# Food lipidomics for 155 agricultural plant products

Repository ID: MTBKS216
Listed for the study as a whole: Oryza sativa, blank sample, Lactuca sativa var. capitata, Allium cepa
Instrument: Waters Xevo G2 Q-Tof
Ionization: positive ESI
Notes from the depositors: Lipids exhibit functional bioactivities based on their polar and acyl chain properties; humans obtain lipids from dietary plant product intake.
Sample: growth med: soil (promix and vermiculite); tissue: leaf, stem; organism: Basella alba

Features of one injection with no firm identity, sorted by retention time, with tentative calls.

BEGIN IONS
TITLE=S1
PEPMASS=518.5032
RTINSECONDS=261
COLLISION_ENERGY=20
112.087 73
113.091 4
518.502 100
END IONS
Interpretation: Candidate ion formulas, none certain: C33H64N3O+ (score 0.21, explains 58%). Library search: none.

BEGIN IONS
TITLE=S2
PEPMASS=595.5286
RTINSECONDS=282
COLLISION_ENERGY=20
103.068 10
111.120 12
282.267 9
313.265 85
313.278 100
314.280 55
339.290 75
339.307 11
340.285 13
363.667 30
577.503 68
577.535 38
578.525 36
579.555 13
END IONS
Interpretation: The ion is C37H71O5+. Some main peaks are unassigned, so the spectrum may be mixed.

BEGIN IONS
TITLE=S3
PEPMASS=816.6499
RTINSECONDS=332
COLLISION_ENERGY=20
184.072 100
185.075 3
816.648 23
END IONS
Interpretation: C46H91NO8P+; most likely C46H90NO8P as [M+H]+. No structure assigned. Likely class: Glycerophospholipids. This scan alone may not settle the call.
Peaks:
184.072 C5H15NO4P+
816.648 C46H91NO8P+ precursor

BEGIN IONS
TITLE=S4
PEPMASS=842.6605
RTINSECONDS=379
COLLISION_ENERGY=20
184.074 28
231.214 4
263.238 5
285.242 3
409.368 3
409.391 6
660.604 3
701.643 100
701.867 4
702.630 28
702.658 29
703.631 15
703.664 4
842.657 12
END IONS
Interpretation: The ion is C48H93NO8P+. Likely class: Glycerophospholipids. This scan alone may not settle the call.
Peaks:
184.074 C5H15NO4P+
263.238 C18H31O+
701.643 C46H85O4+
842.657 C48H93NO8P+ precursor

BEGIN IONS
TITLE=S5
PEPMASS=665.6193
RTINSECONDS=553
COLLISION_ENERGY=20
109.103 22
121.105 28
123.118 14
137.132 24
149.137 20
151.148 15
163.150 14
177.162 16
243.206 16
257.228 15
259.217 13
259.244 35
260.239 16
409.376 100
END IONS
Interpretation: Best ion formula, uncertain: C46H81O2+. Some main peaks are unassigned, so the spectrum may be mixed.
